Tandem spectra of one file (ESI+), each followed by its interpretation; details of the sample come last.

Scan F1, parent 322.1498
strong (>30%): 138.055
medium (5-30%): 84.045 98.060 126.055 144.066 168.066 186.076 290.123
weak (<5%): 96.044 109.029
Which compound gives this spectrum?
Low-mass fragments fit 144.066 C6H10NO3+, 126.055 C6H8NO2+, 98.060 C5H8NO+, 84.045 C4H6NO+. No confident formula. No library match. Elutes at 2.0 min.

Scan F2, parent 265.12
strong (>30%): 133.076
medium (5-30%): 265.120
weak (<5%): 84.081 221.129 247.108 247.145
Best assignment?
Low-mass fragments fit 133.076 C8H9N2+. No confident formula. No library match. Elutes at 2.4 min.

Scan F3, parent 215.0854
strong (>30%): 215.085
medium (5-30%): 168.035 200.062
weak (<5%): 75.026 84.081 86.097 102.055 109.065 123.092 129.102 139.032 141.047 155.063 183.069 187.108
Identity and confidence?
Low-mass fragments fit 123.092 C7H11N2+. No confident formula. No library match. Elutes at 2.3 min.

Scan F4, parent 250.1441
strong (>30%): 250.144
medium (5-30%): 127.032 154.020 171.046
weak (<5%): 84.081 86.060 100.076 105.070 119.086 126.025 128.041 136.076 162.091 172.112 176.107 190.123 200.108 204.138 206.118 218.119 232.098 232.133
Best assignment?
Low-mass fragments fit 100.076 C5H10NO+, 86.060 C4H8NO+. No confident formula. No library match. Elutes at 2.2 min.

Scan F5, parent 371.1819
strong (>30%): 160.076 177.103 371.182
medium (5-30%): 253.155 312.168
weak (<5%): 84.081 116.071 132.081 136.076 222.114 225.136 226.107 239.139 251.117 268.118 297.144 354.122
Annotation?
No confident formula. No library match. Elutes at 2.0 min.

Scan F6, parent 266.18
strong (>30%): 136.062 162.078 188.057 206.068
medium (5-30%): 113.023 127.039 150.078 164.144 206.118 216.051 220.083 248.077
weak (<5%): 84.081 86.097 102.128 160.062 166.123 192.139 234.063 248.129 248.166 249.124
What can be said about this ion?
No confident formula. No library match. Elutes at 2.1 min.

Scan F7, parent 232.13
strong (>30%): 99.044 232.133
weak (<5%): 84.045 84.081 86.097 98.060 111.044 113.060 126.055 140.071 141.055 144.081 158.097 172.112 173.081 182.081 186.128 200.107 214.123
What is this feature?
Low-mass fragments fit 99.044 C5H7O2+. No confident formula. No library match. Elutes at 2.3 min.

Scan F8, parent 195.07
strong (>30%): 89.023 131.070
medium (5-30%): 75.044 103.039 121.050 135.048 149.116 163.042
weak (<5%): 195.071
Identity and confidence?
Low-mass fragments fit 131.070 C6H11O3+, 103.039 C4H7O3+, 89.023 C3H5O3+, 75.044 C3H7O2+. No confident formula. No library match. Elutes at 2.1 min.

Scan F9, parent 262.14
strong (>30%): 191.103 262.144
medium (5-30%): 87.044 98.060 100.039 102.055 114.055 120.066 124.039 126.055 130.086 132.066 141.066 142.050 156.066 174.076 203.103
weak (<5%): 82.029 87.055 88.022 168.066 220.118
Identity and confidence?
Low-mass fragments fit 168.066 C8H10NO3+, 156.066 C7H10NO3+, 142.050 C6H8NO3+, 141.066 C6H9N2O2+, 132.066 C5H10NO3+, 130.086 C6H12NO2+, 126.055 C6H8NO2+, 124.039 C6H6NO2+, 120.066 C4H10NO3+, 114.055 C5H8NO2+, 102.055 C4H8NO2+, 100.039 C4H6NO2+, 98.060 C5H8NO+, 87.055 C3H7N2O+, 87.044 C4H7O2+, 82.029 C4H4NO+. No confident formula. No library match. Elutes at 2.1 min.

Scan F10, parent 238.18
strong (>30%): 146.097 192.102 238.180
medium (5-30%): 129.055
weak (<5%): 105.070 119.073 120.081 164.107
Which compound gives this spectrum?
No confident formula. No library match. Elutes at 2.1 min.

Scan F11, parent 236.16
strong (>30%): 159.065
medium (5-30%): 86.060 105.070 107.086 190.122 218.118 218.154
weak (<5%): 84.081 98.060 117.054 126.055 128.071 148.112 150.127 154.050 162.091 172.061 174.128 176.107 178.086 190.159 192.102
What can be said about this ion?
Low-mass fragments fit 86.060 C4H8NO+. No confident formula. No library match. Elutes at 2.1 min.

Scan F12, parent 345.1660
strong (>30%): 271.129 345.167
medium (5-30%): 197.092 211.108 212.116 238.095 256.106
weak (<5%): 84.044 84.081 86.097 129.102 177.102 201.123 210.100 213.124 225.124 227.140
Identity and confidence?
Low-mass fragments fit 129.102 C6H13N2O+, 84.081 C5H10N+. No confident formula. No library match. Elutes at 2.0 min.

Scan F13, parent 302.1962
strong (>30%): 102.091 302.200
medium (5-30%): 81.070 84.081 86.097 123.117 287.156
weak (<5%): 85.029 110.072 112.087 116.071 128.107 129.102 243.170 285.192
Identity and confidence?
Low-mass fragments fit 123.117 C9H15+, 102.091 C5H12NO+, 86.097 C5H12N+, 84.081 C5H10N+, 81.070 C6H9+. No confident formula. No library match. Elutes at 2.3 min.

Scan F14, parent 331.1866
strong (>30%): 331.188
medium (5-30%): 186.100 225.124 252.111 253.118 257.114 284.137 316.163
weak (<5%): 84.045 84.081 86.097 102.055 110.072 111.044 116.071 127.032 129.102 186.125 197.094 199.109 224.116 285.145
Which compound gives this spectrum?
Low-mass fragments fit 129.102 C6H13N2O+, 110.072 C5H8N3+, 86.097 C5H12N+, 84.081 C5H10N+, 84.045 C4H6NO+. Often a marker: 84.081 (lysine or pipecolate immonium); isomers are possible. No confident formula. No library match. Elutes at 2.3 min.

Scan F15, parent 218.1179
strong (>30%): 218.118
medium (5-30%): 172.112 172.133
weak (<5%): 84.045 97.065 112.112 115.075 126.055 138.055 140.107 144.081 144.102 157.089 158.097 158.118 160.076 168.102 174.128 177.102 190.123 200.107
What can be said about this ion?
Low-mass fragments fit 174.128 C12H16N+, 172.112 C12H14N+, 158.097 C11H12N+, 144.081 C10H10N+, 112.112 C7H14N+, 97.065 C6H9O+. No confident formula. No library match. Elutes at 2.0 min.

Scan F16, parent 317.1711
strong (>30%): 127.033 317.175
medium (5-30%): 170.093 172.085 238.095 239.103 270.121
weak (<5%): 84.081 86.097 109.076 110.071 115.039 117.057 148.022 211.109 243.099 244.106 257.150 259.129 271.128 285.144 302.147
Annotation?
Low-mass fragments fit 170.093 C7H12N3O2+, 86.097 C5H12N+, 84.081 C5H10N+. No confident formula. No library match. Elutes at 2.1 min.

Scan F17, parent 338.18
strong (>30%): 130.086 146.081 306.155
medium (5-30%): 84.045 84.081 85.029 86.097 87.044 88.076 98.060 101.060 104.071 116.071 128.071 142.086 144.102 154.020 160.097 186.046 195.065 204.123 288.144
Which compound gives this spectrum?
Low-mass fragments fit 160.097 C7H14NO3+, 146.081 C6H12NO3+, 142.086 C7H12NO2+, 130.086 C6H12NO2+, 128.071 C6H10NO2+, 116.071 C5H10NO2+, 104.071 C4H10NO2+, 101.060 C5H9O2+, 98.060 C5H8NO+, 88.076 C4H10NO+, 87.044 C4H7O2+, 86.097 C5H12N+, 85.029 C4H5O2+, 84.081 C5H10N+, 84.045 C4H6NO+. Often a marker: 84.045 (glutamate or glutamine fragment); isomers are possible. No confident formula. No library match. Elutes at 2.0 min.

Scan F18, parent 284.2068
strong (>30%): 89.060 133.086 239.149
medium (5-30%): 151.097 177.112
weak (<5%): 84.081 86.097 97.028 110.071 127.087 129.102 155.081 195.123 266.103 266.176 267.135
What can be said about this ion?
No confident formula. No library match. Elutes at 2.3 min.

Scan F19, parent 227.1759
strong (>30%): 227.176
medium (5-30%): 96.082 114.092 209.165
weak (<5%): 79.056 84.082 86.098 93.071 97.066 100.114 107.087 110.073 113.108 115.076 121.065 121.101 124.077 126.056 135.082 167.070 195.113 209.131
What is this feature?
Possibly a dimer of the ion at 114.092. Low-mass fragments fit 114.092 C6H12NO+, 113.108 C6H13N2+. No confident formula. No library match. Elutes at 2.4 min.

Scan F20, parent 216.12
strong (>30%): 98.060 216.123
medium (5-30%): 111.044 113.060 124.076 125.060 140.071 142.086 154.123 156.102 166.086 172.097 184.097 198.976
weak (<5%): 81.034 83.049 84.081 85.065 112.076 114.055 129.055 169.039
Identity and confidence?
Low-mass fragments fit 172.097 C8H14NO3+, 142.086 C7H12NO2+, 140.071 C7H10NO2+. No confident formula. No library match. Elutes at 2.2 min.

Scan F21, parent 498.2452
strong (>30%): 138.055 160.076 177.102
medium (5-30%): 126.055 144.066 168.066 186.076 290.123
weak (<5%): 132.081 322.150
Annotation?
Low-mass fragments fit 168.066 C8H10NO3+, 144.066 C6H10NO3+, 138.055 C7H8NO2+, 126.055 C6H8NO2+. No confident formula. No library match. Elutes at 2.0 min.

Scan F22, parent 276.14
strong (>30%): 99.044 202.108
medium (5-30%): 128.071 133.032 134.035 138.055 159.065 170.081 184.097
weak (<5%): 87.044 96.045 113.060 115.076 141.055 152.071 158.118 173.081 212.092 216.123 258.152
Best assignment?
No confident formula. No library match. Elutes at 2.3 min.

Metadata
Source given for the study: environmental samples
Instrument: Q Exactive
Material: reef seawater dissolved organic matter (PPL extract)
Extract: solid-phase extraction (PPL)
Setting: coral reef, Moorea
Dataset: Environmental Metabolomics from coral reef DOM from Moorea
